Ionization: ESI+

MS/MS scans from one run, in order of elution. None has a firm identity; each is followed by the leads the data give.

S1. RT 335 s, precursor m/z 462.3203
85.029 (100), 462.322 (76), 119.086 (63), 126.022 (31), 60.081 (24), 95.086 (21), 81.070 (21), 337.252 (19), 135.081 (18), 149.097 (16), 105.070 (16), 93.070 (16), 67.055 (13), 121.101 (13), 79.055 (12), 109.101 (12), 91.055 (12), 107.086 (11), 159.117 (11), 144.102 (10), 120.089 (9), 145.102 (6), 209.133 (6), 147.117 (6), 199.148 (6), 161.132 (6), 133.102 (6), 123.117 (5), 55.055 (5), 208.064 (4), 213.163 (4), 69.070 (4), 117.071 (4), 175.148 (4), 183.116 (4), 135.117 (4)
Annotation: A weak lead: CAR 20:5;O, C27H43NO5, [M+H]+. Estimated probability 0.77.
Peak assignments: 462.322 = C27H44NO5+ (precursor); 337.252 = C24H33O+; 213.163 = C16H21+; 209.133 = C16H17+; 199.148 = C15H19+; 183.116 = C14H15+; 175.148 = C13H19+; 161.132 = C12H17+; 159.117 = C12H15+; 149.097 = C10H13O+; 147.117 = C11H15+; 145.102 = C11H13+; 144.102 = C7H14NO2+; 135.117 = C10H15+; 135.081 = C9H11O+; 133.102 = C10H13+; 123.117 = C9H15+; 121.101 = C9H13+; 119.086 = C9H11+; 117.071 = C9H9+; 109.101 = C8H13+; 107.086 = C8H11+; 105.070 = C8H9+; 95.086 = C7H11+; 93.070 = C7H9+; 91.055 = C7H7+; 85.029 = C4H5O2+; 81.070 = C6H9+; 79.055 = C6H7+; 69.070 = C5H9+; 67.055 = C5H7+; 60.081 = C3H10N+; 55.055 = C4H7+

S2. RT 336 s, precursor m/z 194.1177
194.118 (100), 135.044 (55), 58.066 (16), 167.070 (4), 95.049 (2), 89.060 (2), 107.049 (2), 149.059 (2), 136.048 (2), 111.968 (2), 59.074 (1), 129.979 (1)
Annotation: [M]+ of C11H16NO2; best candidate, uncertain: (4-carboxyphenyl)methyl-trimethylazanium, C[N+](C)(C)Cc1ccc(C(=O)O)cc1. Estimated probability 0.58.
Candidates for C11H16NO2 [M]+, with the chance of each: (4-carboxyphenyl)methyl-trimethylazanium, C[N+](C)(C)Cc1ccc(C(=O)O)cc1, p=58%; (3-carboxyphenyl)methyl-trimethylazanium, C[N+](C)(C)Cc1cccc(C(=O)O)c1, p=6%; other, p=36%
Peak assignments: 194.118 = C11H16NO2+ (precursor); 135.044 = C8H7O2+; 95.049 = C6H7O+; 58.066 = C3H8N+

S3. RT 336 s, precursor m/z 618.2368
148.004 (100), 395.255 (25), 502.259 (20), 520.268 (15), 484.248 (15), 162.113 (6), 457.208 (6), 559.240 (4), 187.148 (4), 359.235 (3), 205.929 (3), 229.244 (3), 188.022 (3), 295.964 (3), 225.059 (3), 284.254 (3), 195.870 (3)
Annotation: Tentatively 3-Sulfocholyltaurine, CC(CCC(=O)NCCS(=O)(=O)O)C1CCC2C3C(O)CC4CC(OS(=O)(=O)O)CCC4(C)C3CC(O)C12C or a related isomer (C26H45NO10S2, [M+Na]+). Estimated probability 0.51.
Candidates for C26H45NO10S2 [M+Na]+, with the chance of each: 3-Sulfocholyltaurine, CC(CCC(=O)NCCS(=O)(=O)O)C1CCC2C3C(O)CC4CC(OS(=O)(=O)O)CCC4(C)C3CC(O)C12C, p=14%; CC(CCC(=O)NCCS(=O)(=O)O)C1CCC2C3C(OS(=O)(=O)O)CC4CC(O)CCC4(C)C3CC(O)C12C, p=9%; CC(CCC(=O)NCCS(=O)(=O)O)C1CCC2C3C(OS(=O)(=O)O)C(O)C4CC(O)CCC4(C)C3CCC12C, p=7%; other, p=70%
Peak assignments: 559.240 = C25H44NaO8S2+; 162.113 = C7H16NO3+

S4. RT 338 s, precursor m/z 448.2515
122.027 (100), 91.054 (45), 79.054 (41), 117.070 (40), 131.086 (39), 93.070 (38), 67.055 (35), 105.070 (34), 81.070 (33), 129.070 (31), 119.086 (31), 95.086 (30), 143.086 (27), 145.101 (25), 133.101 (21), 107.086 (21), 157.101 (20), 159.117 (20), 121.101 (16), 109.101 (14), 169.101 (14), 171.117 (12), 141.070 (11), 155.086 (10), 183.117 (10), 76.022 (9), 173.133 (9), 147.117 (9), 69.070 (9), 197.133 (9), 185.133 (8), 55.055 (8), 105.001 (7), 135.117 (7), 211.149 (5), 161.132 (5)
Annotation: Tentative composition C25H38NO4S+. Estimated probability 0.53.
Peak assignments: 211.149 = C16H19+; 197.133 = C15H17+; 185.133 = C14H17+; 183.117 = C14H15+; 173.133 = C13H17+; 171.117 = C13H15+; 169.101 = C13H13+; 161.132 = C12H17+; 159.117 = C12H15+; 157.101 = C12H13+; 155.086 = C12H11+; 147.117 = C11H15+; 145.101 = C11H13+; 143.086 = C11H11+; 141.070 = C11H9+; 135.117 = C10H15+; 133.101 = C10H13+; 131.086 = C10H11+; 129.070 = C10H9+; 122.027 = C3H8NO2S+; 121.101 = C9H13+; 119.086 = C9H11+; 117.070 = C9H9+; 109.101 = C8H13+; 107.086 = C8H11+; 105.070 = C8H9+; 105.001 = C3H5O2S+; 95.086 = C7H11+; 93.070 = C7H9+; 91.054 = C7H7+; 81.070 = C6H9+; 79.054 = C6H7+; 76.022 = C2H6NS+; 69.070 = C5H9+; 67.055 = C5H7+; 55.055 = C4H7+

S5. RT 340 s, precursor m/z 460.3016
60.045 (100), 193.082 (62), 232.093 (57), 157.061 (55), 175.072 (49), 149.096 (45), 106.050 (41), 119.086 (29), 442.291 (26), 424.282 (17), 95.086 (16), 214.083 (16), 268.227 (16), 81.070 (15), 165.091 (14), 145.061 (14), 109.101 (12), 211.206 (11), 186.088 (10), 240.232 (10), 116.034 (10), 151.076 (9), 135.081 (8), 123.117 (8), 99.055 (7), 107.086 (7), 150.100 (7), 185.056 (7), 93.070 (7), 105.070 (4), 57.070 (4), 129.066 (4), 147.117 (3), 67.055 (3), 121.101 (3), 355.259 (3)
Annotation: Tentatively CCCCCCCCCCCCCC(=O)NCC(=O)NC(CO)C(=O)NC(CO)C(=O)O or a related isomer (C22H41N3O7, [M+H]+). Likely class: Polypeptides. Estimated probability 0.60.
Candidates for C22H41N3O7 [M+H]+, with the chance of each: CCCCCCCCCCCCCC(=O)NCC(=O)NC(CO)C(=O)NC(CO)C(=O)O, p=60%; other, p=40%
Peak assignments: 442.291 = C22H40N3O6+; 424.282 = C22H38N3O5+; 268.227 = C16H30NO2+; 240.232 = C15H30NO+; 232.093 = C8H14N3O5+; 214.083 = C8H12N3O4+; 211.206 = C14H27O+; 193.082 = C6H13N2O5+; 186.088 = C7H12N3O3+; 185.056 = C7H9N2O4+; 175.072 = C6H11N2O4+; 165.091 = C10H13O2+; 157.061 = C6H9N2O3+; 151.076 = C9H11O2+; 149.096 = C10H13O+; 145.061 = C5H9N2O3+; 135.081 = C9H11O+; 123.117 = C9H15+; 119.086 = C9H11+; 116.034 = C4H6NO3+; 109.101 = C8H13+; 107.086 = C8H11+; 106.050 = C3H8NO3+; 99.055 = C4H7N2O+; 95.086 = C7H11+; 93.070 = C7H9+; 81.070 = C6H9+; 60.045 = C2H6NO+

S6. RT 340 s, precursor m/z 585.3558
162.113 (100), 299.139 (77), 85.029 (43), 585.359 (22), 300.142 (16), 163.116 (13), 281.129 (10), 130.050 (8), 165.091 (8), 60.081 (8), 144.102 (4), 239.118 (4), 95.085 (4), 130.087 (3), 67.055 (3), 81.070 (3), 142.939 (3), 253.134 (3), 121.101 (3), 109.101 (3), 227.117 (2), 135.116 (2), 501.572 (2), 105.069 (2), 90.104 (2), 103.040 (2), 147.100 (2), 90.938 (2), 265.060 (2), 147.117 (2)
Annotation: By mass alone: 130.050 C5H8NO3+, 85.029 C4H5O2+, 60.081 C3H10N+.

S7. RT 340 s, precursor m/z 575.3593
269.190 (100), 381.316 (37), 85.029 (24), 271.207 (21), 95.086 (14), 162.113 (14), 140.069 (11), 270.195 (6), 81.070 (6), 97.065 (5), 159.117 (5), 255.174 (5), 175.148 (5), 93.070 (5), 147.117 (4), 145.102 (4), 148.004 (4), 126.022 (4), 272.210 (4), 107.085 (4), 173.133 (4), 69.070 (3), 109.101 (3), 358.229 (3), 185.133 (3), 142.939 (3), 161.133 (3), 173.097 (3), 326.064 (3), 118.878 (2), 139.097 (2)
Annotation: Tentative composition C33H51O8+. A better scan would help confirm this. Estimated probability 0.75.
Peak assignments: 381.316 = C27H41O+; 271.207 = C19H27O+; 269.190 = C19H25O+; 255.174 = C18H23O+; 175.148 = C13H19+; 159.117 = C12H15+; 147.117 = C11H15+; 145.102 = C11H13+; 97.065 = C6H9O+; 95.086 = C7H11+; 93.070 = C7H9+; 85.029 = C4H5O2+; 81.070 = C6H9+

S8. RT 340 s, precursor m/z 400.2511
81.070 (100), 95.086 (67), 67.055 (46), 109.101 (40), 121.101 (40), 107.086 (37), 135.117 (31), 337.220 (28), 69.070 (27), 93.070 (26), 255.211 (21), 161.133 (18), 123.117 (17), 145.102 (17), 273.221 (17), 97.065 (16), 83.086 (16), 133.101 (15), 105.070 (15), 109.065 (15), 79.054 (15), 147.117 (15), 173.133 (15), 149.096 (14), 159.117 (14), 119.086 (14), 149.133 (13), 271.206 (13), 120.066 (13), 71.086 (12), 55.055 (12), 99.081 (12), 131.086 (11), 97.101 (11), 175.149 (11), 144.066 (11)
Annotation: Ion C21H38NO4S+, likely [M+H]+ of C21H37NO4S; structure open. Estimated probability 0.78.
Peak assignments: 337.220 = C20H33O2S+; 273.221 = C19H29O+; 271.206 = C19H27O+; 255.211 = C19H27+; 175.149 = C13H19+; 173.133 = C13H17+; 161.133 = C12H17+; 159.117 = C12H15+; 149.133 = C11H17+; 149.096 = C10H13O+; 147.117 = C11H15+; 145.102 = C11H13+; 144.066 = C6H10NO3+; 135.117 = C10H15+; 133.101 = C10H13+; 131.086 = C10H11+; 123.117 = C9H15+; 121.101 = C9H13+; 120.066 = C4H10NO3+; 119.086 = C9H11+; 109.101 = C8H13+; 109.065 = C7H9O+; 107.086 = C8H11+; 105.070 = C8H9+; 99.081 = C6H11O+; 97.101 = C7H13+; 97.065 = C6H9O+; 95.086 = C7H11+; 93.070 = C7H9+; 83.086 = C6H11+; 81.070 = C6H9+; 79.054 = C6H7+; 71.086 = C5H11+; 69.070 = C5H9+; 67.055 = C5H7+; 55.055 = C4H7+

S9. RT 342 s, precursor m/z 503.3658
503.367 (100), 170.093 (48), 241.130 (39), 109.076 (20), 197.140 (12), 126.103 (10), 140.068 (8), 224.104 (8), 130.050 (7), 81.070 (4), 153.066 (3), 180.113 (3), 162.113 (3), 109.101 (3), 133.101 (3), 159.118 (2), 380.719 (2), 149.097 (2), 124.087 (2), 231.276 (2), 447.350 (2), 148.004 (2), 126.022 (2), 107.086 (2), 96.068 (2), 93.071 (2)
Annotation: By mass alone: 162.113 C7H16NO3+, 159.118 C12H15+, 133.101 C10H13+, 130.050 C5H8NO3+, 109.101 C8H13+, 109.076 C6H9N2+, 81.070 C6H9+.

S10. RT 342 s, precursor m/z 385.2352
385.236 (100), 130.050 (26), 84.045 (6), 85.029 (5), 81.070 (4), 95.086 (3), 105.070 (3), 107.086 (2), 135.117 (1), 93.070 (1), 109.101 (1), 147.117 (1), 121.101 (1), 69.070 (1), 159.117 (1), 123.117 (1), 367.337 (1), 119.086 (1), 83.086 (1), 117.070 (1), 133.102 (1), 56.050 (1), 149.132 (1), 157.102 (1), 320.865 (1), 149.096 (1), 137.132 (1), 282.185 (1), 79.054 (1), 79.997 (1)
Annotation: The ion is C22H34NaO4+. Another ion of the same compound would help confirm this.

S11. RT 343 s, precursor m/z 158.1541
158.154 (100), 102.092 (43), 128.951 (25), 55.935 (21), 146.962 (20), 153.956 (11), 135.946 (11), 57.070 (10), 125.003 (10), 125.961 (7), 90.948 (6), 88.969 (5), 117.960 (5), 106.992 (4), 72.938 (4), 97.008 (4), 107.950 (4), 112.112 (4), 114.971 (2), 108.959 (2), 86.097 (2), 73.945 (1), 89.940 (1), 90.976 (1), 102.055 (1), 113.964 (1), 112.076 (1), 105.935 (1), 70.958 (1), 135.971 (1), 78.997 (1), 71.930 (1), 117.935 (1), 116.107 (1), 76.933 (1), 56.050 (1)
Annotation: Ion C9H20NO+, likely [M+H]+ of C9H19NO; structure open.

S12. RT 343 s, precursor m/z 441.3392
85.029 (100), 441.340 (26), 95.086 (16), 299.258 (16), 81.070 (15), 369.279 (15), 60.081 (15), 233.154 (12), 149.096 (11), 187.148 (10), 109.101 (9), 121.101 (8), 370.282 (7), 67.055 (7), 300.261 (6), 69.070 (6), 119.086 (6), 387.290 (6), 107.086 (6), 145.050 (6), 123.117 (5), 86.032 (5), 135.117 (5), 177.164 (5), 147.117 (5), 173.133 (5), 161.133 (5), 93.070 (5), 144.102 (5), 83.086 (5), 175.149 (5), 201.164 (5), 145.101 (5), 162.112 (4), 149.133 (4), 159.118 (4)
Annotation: Tentative composition C29H45O3+. A better scan would help confirm this. Estimated probability 0.89.
Candidates for C29H44O3 [M+H]+, with the chance of each: Akebonic Acid, C=C1CCC2(C(=O)O)CCC3(C)C(=CCC4C5(C)CCC(O)C(C)(C)C5CCC43C)C2C1, p=10%; other, p=90%
Peak assignments: 441.340 = C29H45O3+ (precursor); 387.290 = C25H39O3+; 369.279 = C25H37O2+; 299.258 = C18H35O3+; 233.154 = C15H21O2+; 201.164 = C15H21+; 187.148 = C14H19+; 177.164 = C13H21+; 175.149 = C13H19+; 173.133 = C13H17+; 161.133 = C12H17+; 149.133 = C11H17+; 149.096 = C10H13O+; 147.117 = C11H15+; 145.101 = C11H13+; 135.117 = C10H15+; 123.117 = C9H15+; 121.101 = C9H13+; 119.086 = C9H11+; 109.101 = C8H13+; 107.086 = C8H11+; 95.086 = C7H11+; 93.070 = C7H9+; 85.029 = C4H5O2+; 83.086 = C6H11+; 81.070 = C6H9+; 69.070 = C5H9+; 67.055 = C5H7+

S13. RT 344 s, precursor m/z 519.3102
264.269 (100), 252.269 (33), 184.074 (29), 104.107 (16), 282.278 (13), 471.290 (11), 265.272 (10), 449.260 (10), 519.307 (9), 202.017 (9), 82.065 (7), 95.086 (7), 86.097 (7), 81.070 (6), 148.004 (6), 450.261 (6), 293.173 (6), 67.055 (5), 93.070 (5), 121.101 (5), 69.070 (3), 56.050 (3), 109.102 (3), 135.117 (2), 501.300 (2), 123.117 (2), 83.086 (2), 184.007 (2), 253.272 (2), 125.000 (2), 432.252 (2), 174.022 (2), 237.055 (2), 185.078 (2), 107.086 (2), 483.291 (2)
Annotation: Tentative composition C25H47N2O7S+. The call may need more than this one scan. Estimated probability 0.64.
Candidates for C25H43NO7S [M+NH4]+, with the chance of each: CC(CC(=O)NCCS(=O)(=O)O)C1CCC2C3C(O)CC4CC(O)CCC4(C)C3CC(O)C12C, p=26%; CC12CCC(O)CC1CC(O)C1C2CC(O)C2(C)C(CCCC(=O)NCCS(=O)(=O)O)CCC12, p=4%; other, p=70%
Peak assignments: 519.307 = C25H47N2O7S+ (precursor); 471.290 = C24H43N2O5S+; 282.278 = C18H36NO+; 264.269 = C18H34N+; 252.269 = C17H34N+; 202.017 = C7H8NO4S+; 184.074 = C9H12O4+•; 121.101 = C9H13+; 104.107 = C5H14NO+; 95.086 = C7H11+; 93.070 = C7H9+; 86.097 = C5H12N+; 82.065 = C5H8N+; 81.070 = C6H9+; 67.055 = C5H7+

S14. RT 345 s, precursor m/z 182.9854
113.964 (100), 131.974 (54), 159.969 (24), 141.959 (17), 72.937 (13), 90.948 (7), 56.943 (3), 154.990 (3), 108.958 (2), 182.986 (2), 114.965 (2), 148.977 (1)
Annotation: Reads as inorganic or metal-containing ion. Estimated probability 0.80.

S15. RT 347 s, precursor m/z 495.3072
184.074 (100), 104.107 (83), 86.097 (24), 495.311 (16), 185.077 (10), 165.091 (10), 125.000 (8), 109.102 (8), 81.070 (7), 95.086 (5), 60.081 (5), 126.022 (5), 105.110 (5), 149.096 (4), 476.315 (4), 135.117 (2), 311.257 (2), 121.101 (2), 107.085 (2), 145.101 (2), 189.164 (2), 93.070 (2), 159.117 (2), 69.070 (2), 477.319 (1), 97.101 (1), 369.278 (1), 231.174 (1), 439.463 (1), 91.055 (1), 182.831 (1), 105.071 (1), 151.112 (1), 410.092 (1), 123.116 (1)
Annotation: Tentative formulas, best first: C26H43N2O7+ 0.14. By mass alone: 109.102 C8H13+, 104.107 C5H14NO+, 95.086 C7H11+, 86.097 C5H12N+, 81.070 C6H9+, 60.081 C3H10N+.

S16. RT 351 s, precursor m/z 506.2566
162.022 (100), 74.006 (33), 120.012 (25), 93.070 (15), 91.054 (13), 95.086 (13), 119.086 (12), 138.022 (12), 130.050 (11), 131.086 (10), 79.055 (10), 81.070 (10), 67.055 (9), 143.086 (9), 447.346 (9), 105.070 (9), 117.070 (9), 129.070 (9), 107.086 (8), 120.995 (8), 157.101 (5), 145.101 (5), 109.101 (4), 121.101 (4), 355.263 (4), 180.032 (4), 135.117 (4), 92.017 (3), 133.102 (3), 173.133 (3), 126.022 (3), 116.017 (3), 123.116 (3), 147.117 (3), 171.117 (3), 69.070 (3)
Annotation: Tentative formulas, best first: C27H40NO6S+ 0.29. By mass alone: 143.086 C11H11+, 131.086 C10H11+, 130.050 C5H8NO3+, 129.070 C10H9+, 119.086 C9H11+, 117.070 C9H9+, 107.086 C8H11+, 105.070 C8H9+, 95.086 C7H11+, 93.070 C7H9+, 91.054 C7H7+, 81.070 C6H9+, 79.055 C6H7+, 67.055 C5H7+.
